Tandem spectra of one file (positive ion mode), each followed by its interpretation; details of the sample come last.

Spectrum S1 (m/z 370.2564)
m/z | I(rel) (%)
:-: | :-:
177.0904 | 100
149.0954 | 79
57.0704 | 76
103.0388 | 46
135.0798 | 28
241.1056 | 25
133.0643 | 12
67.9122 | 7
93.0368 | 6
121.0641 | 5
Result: Likely formula C20H32O5 ([M+NH4]+, ion C20H36NO5+). Retention 1240 s.
Annotated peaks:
  57.0704 C4H9+
  103.0388 C4H7O3+
  121.0641 C8H9O+
  133.0643 C9H9O+
  135.0798 C9H11O+
  149.0954 C10H13O+
  177.0904 C11H13O2+ (loss of C9H23NO3)
Candidates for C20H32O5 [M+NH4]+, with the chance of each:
  CC(C)(C)CC(C)(C)c1ccc(OCCOCCOCC(=O)O)cc1 (in silico) (0.13)
  CCCCCC(C)(C)c1ccc(OCCOCCOCC(=O)O)cc1 (0.10)
  2-[2-[2-(4-octylphenoxy)ethoxy]ethoxy]acetic acid, CCCCCCCCc1ccc(OCCOCCOCC(=O)O)cc1 (0.03)
  none of these (0.74)

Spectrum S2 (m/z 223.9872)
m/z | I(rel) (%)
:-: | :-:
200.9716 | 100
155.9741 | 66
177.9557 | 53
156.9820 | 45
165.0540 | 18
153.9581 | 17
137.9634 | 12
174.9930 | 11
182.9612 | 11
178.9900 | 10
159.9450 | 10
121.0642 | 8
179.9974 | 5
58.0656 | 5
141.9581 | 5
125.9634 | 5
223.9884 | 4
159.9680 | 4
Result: Likely inorganic or metal-containing ion. Retention 1263 s.

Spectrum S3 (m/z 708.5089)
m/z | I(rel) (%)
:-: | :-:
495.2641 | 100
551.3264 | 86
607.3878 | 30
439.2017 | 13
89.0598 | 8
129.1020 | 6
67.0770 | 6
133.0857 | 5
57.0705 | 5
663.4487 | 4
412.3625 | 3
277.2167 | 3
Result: Small ions: 129.1020 C6H13N2O+, 89.0598 C4H9O2+. No formula scored well. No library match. Retention 1271 s.

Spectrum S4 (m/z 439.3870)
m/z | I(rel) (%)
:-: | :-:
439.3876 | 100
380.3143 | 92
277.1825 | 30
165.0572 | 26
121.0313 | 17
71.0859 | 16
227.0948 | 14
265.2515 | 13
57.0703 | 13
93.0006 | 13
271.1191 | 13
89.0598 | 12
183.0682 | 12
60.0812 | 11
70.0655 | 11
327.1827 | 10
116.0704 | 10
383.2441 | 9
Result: Neutral losses: C3H9N to 380.3143. Small ions: 116.0704 C5H10NO2+, 89.0598 C4H9O2+, 71.0859 C5H11+, 70.0655 C4H8N+, 60.0812 C3H10N+, 57.0703 C4H9+. No formula scored well. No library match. Retention 1256 s.

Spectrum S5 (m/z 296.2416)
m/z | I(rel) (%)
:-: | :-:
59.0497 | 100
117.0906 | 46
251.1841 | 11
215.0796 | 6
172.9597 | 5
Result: Likely formula C14H30O5 ([M+NH4]+, ion C14H34NO5+). Retention 1262 s.
Annotated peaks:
  59.0497 C3H7O+
  117.0906 C6H13O2+ (loss of C8H21NO3)
  251.1841 C12H27O5+ (loss of C2H7N)
Candidates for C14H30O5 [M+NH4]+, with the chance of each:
  CCOCC(C)OCC(C)OCC(C)OCC(C)O (0.27)
  2-[2-[2-(2-ethoxypropoxy)propoxy]propoxy]propan-1-ol, CCOC(C)COC(C)COC(C)COC(C)CO (0.08)
  CCOCCCOCCCOCCCOCCCO (in silico) (0.03)
  none of these (0.62)

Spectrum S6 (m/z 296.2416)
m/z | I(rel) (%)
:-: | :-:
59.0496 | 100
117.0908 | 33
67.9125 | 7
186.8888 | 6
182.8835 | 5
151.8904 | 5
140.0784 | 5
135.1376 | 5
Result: Best ion formula, uncertain: C14H34NO5+. A better scan would help confirm this. Retention 1241 s.
Annotated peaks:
  59.0496 C3H7O+
  117.0908 C6H13O2+ (loss of C8H21NO3)
Candidates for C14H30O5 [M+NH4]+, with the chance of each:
  CCOCC(C)OCC(C)OCC(C)OCC(C)O (0.17)
  2-[2-[2-(2-ethoxypropoxy)propoxy]propoxy]propan-1-ol, CCOC(C)COC(C)COC(C)COC(C)CO (0.05)
  none of these (0.78)

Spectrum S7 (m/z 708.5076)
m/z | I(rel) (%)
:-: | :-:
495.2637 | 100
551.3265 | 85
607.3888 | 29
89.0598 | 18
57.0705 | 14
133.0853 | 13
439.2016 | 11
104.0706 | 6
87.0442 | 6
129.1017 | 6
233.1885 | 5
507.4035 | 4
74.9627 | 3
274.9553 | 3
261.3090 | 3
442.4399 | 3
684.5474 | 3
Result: Small ions: 104.0706 C4H10NO2+, 89.0598 C4H9O2+, 87.0442 C4H7O2+. Often a marker: 89.0598 (polyethylene glycol unit); isomers are possible. No formula scored well. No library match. Retention 1238 s.

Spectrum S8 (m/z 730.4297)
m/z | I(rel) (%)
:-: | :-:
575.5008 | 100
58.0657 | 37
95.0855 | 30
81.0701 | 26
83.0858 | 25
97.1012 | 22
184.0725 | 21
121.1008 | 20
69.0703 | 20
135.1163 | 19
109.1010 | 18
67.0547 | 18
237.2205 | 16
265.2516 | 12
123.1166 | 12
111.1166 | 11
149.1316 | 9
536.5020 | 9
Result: Small ions: 149.1316 C11H17+, 135.1163 C10H15+, 123.1166 C9H15+, 121.1008 C9H13+, 111.1166 C8H15+, 109.1010 C8H13+, 97.1012 C7H13+, 95.0855 C7H11+, 83.0858 C6H11+, 81.0701 C6H9+, 69.0703 C5H9+, 67.0547 C5H7+, 58.0657 C3H8N+. No formula scored well. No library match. Retention 1269 s.

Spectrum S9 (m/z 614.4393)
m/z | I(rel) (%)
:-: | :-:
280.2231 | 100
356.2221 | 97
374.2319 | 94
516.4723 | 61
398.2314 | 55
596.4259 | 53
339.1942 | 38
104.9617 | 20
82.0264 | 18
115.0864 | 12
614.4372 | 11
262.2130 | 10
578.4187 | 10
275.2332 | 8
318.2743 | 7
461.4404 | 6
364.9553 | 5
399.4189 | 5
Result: Best ion formula, uncertain: C32H65NNaO6S+. Retention 1249 s.
Annotated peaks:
  82.0264 C2H5NNaO+
  104.9617 H2NaO3S+
  262.2130 C15H29NNaO+
  275.2332 C17H32NaO+
  356.2221 C17H35NNaO3S+
  374.2319 C17H37NNaO4S+
  398.2314 C19H37NNaO4S+
  399.4189 C26H55O2+
  516.4723 C32H63NNaO2+ (loss of H2O4S)
  614.4372 C32H65NNaO6S+ precursor
Candidates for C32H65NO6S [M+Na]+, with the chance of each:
  CC(C)CCCCCCCCCCCC(O)C(CS(=O)(=O)O)NC(=O)C(O)CCCCCCCCCCC(C)C (0.19)
  none of these (0.81)

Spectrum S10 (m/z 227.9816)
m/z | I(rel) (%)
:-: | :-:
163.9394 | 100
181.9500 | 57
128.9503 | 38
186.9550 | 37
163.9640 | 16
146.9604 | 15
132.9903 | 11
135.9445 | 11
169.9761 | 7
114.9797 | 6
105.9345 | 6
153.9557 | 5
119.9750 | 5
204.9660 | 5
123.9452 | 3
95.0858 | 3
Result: Likely inorganic or metal-containing ion. Retention 1244 s.

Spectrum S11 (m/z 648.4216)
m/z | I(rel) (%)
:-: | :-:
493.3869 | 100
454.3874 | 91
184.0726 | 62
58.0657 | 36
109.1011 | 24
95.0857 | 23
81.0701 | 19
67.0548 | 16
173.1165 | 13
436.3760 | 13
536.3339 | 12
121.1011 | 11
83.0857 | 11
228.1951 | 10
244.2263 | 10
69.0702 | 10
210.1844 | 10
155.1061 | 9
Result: Likely formula C33H62NO9P ([M+H]+, ion C33H63NO9P+). A better scan would help confirm this. Retention 1259 s.
Annotated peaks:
  58.0657 C3H8N+
  67.0548 C5H7+
  69.0702 C5H9+
  81.0701 C6H9+
  83.0857 C6H11+
  95.0857 C7H11+
  109.1011 C8H13+
  121.1011 C9H13+
  155.1061 C9H15O2+
  173.1165 C9H17O3+
  184.0726 C5H15NO4P+
  210.1844 C13H24NO+
  228.1951 C13H26NO2+
  244.2263 C14H30NO2+
  454.3874 C27H52NO4+ (loss of C6H11O5P)
  493.3869 C30H53O5+ (loss of C3H10NO4P)
  536.3339 C26H51NO8P+ (loss of C7H12O)
Candidates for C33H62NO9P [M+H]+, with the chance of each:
  CCCCCCCCC=CCCCCCCCC(=O)OCC(COP(=O)(O)OCCNC)OC(=O)CCCCCCCC=O (in silico) (0.12)
  none of these (0.88)

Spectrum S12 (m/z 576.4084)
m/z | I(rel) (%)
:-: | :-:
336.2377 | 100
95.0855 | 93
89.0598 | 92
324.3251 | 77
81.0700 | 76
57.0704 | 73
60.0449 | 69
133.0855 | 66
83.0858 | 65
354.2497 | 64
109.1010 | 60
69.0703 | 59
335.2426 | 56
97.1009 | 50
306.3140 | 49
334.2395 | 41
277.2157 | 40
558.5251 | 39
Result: Composition C30H58NO9+; not identified further. A better scan would help confirm this. Retention 1254 s.
Annotated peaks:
  57.0704 C4H9+
  69.0703 C5H9+
  81.0700 C6H9+
  83.0858 C6H11+
  89.0598 C4H9O2+
  95.0855 C7H11+
  97.1009 C7H13+
  109.1010 C8H13+
  133.0855 C6H13O3+
  277.2157 C18H29O2+
  306.3140 C21H40N+
  324.3251 C21H42NO+
  335.2426 C17H35O6+
  336.2377 C16H34NO6+

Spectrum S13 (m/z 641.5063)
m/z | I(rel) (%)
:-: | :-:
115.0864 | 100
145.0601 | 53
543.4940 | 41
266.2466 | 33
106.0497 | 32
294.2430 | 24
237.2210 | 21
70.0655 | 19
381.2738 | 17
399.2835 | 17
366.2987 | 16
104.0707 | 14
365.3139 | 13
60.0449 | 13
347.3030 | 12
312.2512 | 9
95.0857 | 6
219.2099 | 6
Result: Tentatively Topostin D (D640), CCCCCCCCCCCCCC(CC(=O)NCC(=O)NC(CO)C(=O)O)OC(=O)CCCCCCCCCCCC(C)C or a related isomer (C36H68N2O7, [M+H]+). Retention 1268 s.
Annotated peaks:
  60.0449 C2H6NO+
  70.0655 C4H8N+
  95.0857 C7H11+
  104.0707 C4H10NO2+
  106.0497 C3H8NO3+
  115.0864 C5H11N2O+
  145.0601 C5H9N2O3+
  219.2099 C16H27+
  237.2210 C16H29O+
  266.2466 C17H32NO+
  294.2430 C18H32NO2+
  366.2987 C22H40NO3+
  381.2738 C21H37N2O4+
  399.2835 C21H39N2O5+
Candidates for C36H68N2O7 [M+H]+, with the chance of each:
  NAGlySer 15:0/16:0, CCCCCCCCCCCCCCC(=O)OC(CCCCCCCC)CCCCCCC(=O)NCC(=O)NC(CO)C(=O)O (0.09)
  CC(C)CCCCCCCCCCCC(=O)OC(CCCCCCCCCCC(C)C)CC(=O)NCC(=O)NC(CO)C(=O)O (0.07)
  Topostin D (D640), CCCCCCCCCCCCCC(CC(=O)NCC(=O)NC(CO)C(=O)O)OC(=O)CCCCCCCCCCCC(C)C (0.07)
  none of these (0.77)

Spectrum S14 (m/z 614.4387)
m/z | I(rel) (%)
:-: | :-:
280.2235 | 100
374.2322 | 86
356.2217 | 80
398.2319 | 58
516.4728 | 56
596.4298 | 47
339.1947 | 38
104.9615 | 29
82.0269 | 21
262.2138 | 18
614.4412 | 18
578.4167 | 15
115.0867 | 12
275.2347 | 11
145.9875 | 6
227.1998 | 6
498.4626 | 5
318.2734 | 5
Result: Best ion formula, uncertain: C32H65NNaO6S+. Retention 1271 s.
Annotated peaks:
  82.0269 C2H5NNaO+
  104.9615 H2NaO3S+
  145.9875 C2H5NNaO3S+
  227.1998 C14H27O2+
  262.2138 C15H29NNaO+
  275.2347 C17H32NaO+
  280.2235 C15H31NNaO2+
  339.1947 C17H32NaO3S+
  356.2217 C17H35NNaO3S+
  374.2322 C17H37NNaO4S+
  398.2319 C19H37NNaO4S+
  516.4728 C32H63NNaO2+ (loss of H2O4S)
  596.4298 C32H63NNaO5S+ (loss of H2O)
  614.4412 C32H65NNaO6S+ precursor
Candidates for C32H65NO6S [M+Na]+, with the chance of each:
  CC(C)CCCCCCCCCCCC(O)C(CS(=O)(=O)O)NC(=O)C(O)CCCCCCCCCCC(C)C (0.19)
  none of these (0.81)

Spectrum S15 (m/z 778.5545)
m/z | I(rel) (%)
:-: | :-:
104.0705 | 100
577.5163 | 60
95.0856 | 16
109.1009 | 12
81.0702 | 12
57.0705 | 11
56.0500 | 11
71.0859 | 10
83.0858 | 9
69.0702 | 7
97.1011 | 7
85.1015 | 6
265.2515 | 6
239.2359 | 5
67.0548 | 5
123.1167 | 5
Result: Best ion formula, uncertain: C41H81NO10P+. Retention 1270 s.
Annotated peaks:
  56.0500 C3H6N+
  57.0705 C4H9+
  67.0548 C5H7+
  69.0702 C5H9+
  71.0859 C5H11+
  81.0702 C6H9+
  83.0858 C6H11+
  85.1015 C6H13+
  95.0856 C7H11+
  97.1011 C7H13+
  104.0705 C4H10NO2+
  109.1009 C8H13+
  123.1167 C9H15+
  239.2359 C16H31O+
  265.2515 C18H33O+
  577.5163 C37H69O4+
Candidates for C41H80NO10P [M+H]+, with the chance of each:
  CCCCCCCCC=CCCCCCCCC(=O)OC(COC(=O)CCCCCCCCCCCCCCC)COP(=O)(O)OCC(N)(CO)CO (0.18)
  CCCCCCCCC=CCCCCCCCC(=O)OCC(COP(=O)(O)OCC(N)(CO)CO)OC(=O)CCCCCCCCCCCCCCC (0.07)
  none of these (0.75)

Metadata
Sample origin: Limimaricola aestuariicola
Instrument: Q Exactive Plus
Study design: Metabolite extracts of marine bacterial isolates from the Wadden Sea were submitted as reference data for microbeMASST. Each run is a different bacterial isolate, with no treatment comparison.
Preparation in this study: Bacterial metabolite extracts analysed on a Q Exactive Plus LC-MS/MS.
Material: bacterial metabolite extract
Setting: Wadden Sea isolate
Data set: microbeMASST submission MPI Bremen
